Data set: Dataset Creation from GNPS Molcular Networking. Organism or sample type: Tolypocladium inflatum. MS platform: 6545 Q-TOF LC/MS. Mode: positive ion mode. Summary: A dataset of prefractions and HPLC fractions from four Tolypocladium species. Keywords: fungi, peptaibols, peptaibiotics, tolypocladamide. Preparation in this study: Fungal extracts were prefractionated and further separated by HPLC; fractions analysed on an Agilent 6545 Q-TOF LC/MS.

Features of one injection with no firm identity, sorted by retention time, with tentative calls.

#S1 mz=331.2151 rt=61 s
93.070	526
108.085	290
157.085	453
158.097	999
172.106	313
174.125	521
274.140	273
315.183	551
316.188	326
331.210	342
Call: Tentative composition C23H27N2+. This scan alone may not settle the call. Some main peaks are unassigned, so the spectrum may be mixed.

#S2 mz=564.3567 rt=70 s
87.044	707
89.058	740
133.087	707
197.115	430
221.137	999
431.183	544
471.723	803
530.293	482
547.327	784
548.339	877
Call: [M+NH4]+ of C24H50O13, probably dodecaethylene glycol, OCCOCCOCCOCCOCCOCCOCCOCCOCCOCCOCCOCCO.

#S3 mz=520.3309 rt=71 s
89.059	999	C4H9O2+ (*CCOCCO)
90.060	208
131.067	369
175.097	221	C8H15O4+
177.107	213
179.127	311	C8H19O4+ (*CCOCCOCCOCCO)
309.189	249
437.173	264
459.190	300
503.303	242	C22H47O12+
Call: [M+NH4]+ of C22H46O12, probably undecaethylene glycol, OCCOCCOCCOCCOCCOCCOCCOCCOCCOCCOCCO. Likely class: Organooxygen compounds.
Chance of each structure for C22H46O12 [M+NH4]+: undecaethylene glycol, OCCOCCOCCOCCOCCOCCOCCOCCOCCOCCOCCO, p=0.87 | something else, p=0.13

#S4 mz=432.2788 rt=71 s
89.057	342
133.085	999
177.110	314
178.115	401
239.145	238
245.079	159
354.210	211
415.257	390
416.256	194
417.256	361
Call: Tentative composition C18H42NO10+. This scan alone may not settle the call.

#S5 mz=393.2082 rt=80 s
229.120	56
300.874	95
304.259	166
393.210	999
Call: Tentative composition C16H34NaO9+. This scan alone may not settle the call.

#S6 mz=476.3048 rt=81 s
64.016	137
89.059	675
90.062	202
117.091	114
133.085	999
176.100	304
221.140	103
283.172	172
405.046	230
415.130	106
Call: Tentative composition C20H46NO11+.

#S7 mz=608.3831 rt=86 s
89.059	999	C4H9O2+ (*CCOCCO)
117.090	208	C6H13O2+
133.084	371
161.117	258	C8H17O3+
397.242	94
504.304	97	C21H46NO12+
549.021	170
591.361	182	C26H55O14+
592.361	124
608.378	185	C26H58NO14+ precursor
Call: [M+NH4]+ of C26H54O14, probably HO-PEG13-OH, OCCOCCOCCOCCOCCOCCOCCOCCOCCOCCOCCOCCOCCO.
Chance of each structure for C26H54O14 [M+NH4]+: HO-PEG13-OH, OCCOCCOCCOCCOCCOCCOCCOCCOCCOCCOCCOCCOCCO, p=0.87 | something else, p=0.13

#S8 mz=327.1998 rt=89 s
59.049	999	C3H7O+
84.959	413
93.071	111
281.119	215
287.843	167
310.792	43
Call: Tentatively heptaethylene glycol, OCCOCCOCCOCCOCCOCCOCCO or a related isomer (C14H30O8, [M+H]+). This scan alone may not settle the call.
Chance of each structure for C14H30O8 [M+H]+: heptaethylene glycol, OCCOCCOCCOCCOCCOCCOCCO, p=0.35 | something else, p=0.65

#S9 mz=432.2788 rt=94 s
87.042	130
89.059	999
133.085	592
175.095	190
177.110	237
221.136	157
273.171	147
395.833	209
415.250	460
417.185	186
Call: Tentative composition C18H42NO10+. This scan alone may not settle the call.

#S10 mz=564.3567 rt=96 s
89.060	999	C4H9O2+
90.065	641
133.085	823	C6H13O3+
184.074	228	C9H12O4+•
265.167	747	C15H23NO3+•
334.191	188
459.272	274
505.307	397
507.163	255
548.337	159
Call: Tentative composition C24H54NO13+. Likely class: Organooxygen compounds.

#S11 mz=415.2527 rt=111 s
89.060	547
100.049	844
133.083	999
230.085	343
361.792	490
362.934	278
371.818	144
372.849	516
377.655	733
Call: Tentative composition C18H39O10+. Some main peaks are unassigned, so the spectrum may be mixed.

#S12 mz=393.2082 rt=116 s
89.059	237	C4H9O2+ (*CCOCCO)
113.058	156	C4H10NaO2+
164.992	143
393.210	999	C16H34NaO9+ precursor
Call: [M+Na]+ of C16H34O9, probably Octaethylene glycol, OCCOCCOCCOCCOCCOCCOCCOCCO. Likely class: Organooxygen compounds. Another ion of the same compound would help confirm this.

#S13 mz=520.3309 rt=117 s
89.059	999	C4H9O2+ (*CCOCCO)
133.076	289
134.091	226
177.111	744	C8H17O4+ (*CCOCCOCCOCCO)
178.118	398
223.150	106
425.285	214
457.816	225
459.279	151	C20H43O11+ (*OCCOCCOCCOCCOCCOCCOCCOCCOCCOCCO)
503.309	249
Call: [M+NH4]+ of C22H46O12, probably undecaethylene glycol, OCCOCCOCCOCCOCCOCCOCCOCCOCCOCCOCCO. Likely class: Organooxygen compounds.
Chance of each structure for C22H46O12 [M+NH4]+: undecaethylene glycol, OCCOCCOCCOCCOCCOCCOCCOCCOCCOCCOCCO, p=0.87 | something else, p=0.13

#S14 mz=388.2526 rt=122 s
89.059	999	C4H9O2+ (*CCOCCO)
90.062	138
91.073	256
133.087	438
208.932	57
226.888	190
239.097	65
327.199	258	C14H31O8+ (*OCCOCCOCCOCCOCCOCCOCCO)
344.888	52
356.151	92
Call: [M+NH4]+ of C16H34O9, probably Octaethylene glycol, OCCOCCOCCOCCOCCOCCOCCOCCO. Likely class: Organooxygen compounds. This scan alone may not settle the call.
Chance of each structure for C16H34O9 [M+NH4]+: Octaethylene glycol, OCCOCCOCCOCCOCCOCCOCCOCCO, p=0.84 | something else, p=0.16

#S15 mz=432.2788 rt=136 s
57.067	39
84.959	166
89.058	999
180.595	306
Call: Composition C18H42NO10+; not identified further. This scan alone may not settle the call.

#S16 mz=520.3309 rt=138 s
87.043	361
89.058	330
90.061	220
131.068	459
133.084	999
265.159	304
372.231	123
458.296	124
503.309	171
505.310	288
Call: Composition C22H50NO12+; not identified further. Some main peaks are unassigned, so the spectrum may be mixed.

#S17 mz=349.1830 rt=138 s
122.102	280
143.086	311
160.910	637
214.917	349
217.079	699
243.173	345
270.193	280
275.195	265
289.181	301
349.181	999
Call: Tentative composition C14H30NaO8+. Another ion of the same compound would help confirm this. Some main peaks are unassigned, so the spectrum may be mixed.

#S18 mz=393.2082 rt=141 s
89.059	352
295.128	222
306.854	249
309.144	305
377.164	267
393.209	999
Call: Tentative composition C16H34NaO9+. Another ion of the same compound would help confirm this.

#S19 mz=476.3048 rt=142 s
87.261	53
89.059	999	C4H9O2+
145.060	190
405.242	308
Call: [M+NH4]+ of C20H42O11; best candidate, uncertain: decaethylene glycol, OCCOCCOCCOCCOCCOCCOCCOCCOCCOCCO.
Chance of each structure for C20H42O11 [M+NH4]+: decaethylene glycol, OCCOCCOCCOCCOCCOCCOCCOCCOCCOCCO, p=0.65 | something else, p=0.35

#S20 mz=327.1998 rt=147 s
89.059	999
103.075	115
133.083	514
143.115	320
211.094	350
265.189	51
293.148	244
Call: [M+H]+ of C14H30O8; best candidate, uncertain: heptaethylene glycol, OCCOCCOCCOCCOCCOCCOCCO. Some main peaks are unassigned, so the spectrum may be mixed.

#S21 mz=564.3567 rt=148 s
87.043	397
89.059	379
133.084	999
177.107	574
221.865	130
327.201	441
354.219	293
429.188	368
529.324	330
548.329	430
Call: Tentative composition C24H54NO13+. This scan alone may not settle the call.

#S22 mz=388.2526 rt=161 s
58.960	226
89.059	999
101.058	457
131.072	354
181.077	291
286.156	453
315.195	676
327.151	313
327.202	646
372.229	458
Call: Tentative composition C16H38NO9+. This scan alone may not settle the call. Some main peaks are unassigned, so the spectrum may be mixed.

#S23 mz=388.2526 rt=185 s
70.064	320
82.981	421
84.082	184
89.059	999	C4H9O2+
107.085	338	C8H11+
126.969	519
135.116	697	C10H15+
213.029	166
253.029	103
280.857	280
Call: Composition C16H38NO9+; not identified further. Likely class: Organooxygen compounds. This scan alone may not settle the call.

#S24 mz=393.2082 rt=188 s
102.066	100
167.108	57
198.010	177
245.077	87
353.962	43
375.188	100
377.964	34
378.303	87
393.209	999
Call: Tentative composition C16H34NaO9+. Another ion of the same compound would help confirm this.

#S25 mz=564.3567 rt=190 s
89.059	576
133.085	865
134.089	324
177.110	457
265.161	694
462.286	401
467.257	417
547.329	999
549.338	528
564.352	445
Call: [M+NH4]+ of C24H50O13, probably dodecaethylene glycol, OCCOCCOCCOCCOCCOCCOCCOCCOCCOCCOCCOCCO.

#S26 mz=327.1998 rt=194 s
89.059	999	C4H9O2+
134.087	49
182.961	121
195.115	76
211.108	62
215.106	108
240.184	22
245.110	134
295.146	146
311.104	69
Call: [M+H]+ of C14H30O8; best candidate, uncertain: heptaethylene glycol, OCCOCCOCCOCCOCCOCCOCCO.
Chance of each structure for C14H30O8 [M+H]+: heptaethylene glycol, OCCOCCOCCOCCOCCOCCOCCO, p=0.64 | something else, p=0.36

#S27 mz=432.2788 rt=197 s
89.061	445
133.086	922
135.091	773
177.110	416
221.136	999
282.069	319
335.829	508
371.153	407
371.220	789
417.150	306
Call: Tentative composition C18H42NO10+. This scan alone may not settle the call. Some main peaks are unassigned, so the spectrum may be mixed.

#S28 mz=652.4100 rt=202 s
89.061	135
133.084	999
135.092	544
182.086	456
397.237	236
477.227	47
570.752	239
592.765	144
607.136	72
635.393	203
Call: Tentative composition C28H62NO15+. This scan alone may not settle the call. Some main peaks are unassigned, so the spectrum may be mixed.

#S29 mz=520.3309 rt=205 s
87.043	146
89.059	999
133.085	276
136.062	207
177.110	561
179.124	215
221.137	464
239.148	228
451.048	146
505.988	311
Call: [M+NH4]+ of C22H46O12, probably undecaethylene glycol, OCCOCCOCCOCCOCCOCCOCCOCCOCCOCCOCCO.

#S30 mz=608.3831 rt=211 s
87.043	239
89.060	999	C4H9O2+
133.084	175
465.145	123
473.141	206
Call: [M+NH4]+ of C26H54O14; best candidate, uncertain: HO-PEG13-OH, OCCOCCOCCOCCOCCOCCOCCOCCOCCOCCOCCOCCOCCO. Likely class: Organooxygen compounds.
Chance of each structure for C26H54O14 [M+NH4]+: HO-PEG13-OH, OCCOCCOCCOCCOCCOCCOCCOCCOCCOCCOCCOCCOCCO, p=0.65 | something else, p=0.35
